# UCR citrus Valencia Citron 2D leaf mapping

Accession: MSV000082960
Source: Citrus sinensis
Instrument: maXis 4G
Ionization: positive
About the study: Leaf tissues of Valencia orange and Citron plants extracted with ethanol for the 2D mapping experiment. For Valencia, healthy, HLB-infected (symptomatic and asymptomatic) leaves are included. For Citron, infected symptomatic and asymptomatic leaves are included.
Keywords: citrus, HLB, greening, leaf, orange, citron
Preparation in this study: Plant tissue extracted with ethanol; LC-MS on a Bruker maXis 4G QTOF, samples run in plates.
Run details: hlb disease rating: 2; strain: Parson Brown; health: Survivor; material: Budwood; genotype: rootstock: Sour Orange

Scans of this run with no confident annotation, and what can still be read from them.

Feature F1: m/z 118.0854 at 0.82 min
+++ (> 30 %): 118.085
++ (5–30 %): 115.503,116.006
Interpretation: Tentative composition C5H12NO2+. A better scan would help confirm this.

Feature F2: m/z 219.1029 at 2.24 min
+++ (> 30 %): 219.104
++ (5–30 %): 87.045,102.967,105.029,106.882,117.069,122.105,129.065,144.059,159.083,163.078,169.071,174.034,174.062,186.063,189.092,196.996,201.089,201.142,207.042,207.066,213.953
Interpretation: Losses from the precursor: CH2O to 189.092, C2H4O2 to 159.083. By mass alone: 87.045 C4H7O2+.

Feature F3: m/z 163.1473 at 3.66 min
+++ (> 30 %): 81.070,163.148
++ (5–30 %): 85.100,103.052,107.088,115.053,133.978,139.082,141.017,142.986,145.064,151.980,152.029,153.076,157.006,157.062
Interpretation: Tentative composition C12H19+. This spectrum alone may not be enough to confirm it.

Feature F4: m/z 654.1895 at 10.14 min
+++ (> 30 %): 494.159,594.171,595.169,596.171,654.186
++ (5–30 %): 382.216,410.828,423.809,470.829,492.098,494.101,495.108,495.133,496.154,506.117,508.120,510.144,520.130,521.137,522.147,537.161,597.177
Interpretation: Losses from the precursor: C2H4O2 to 594.171, C5H8O4 to 522.147.
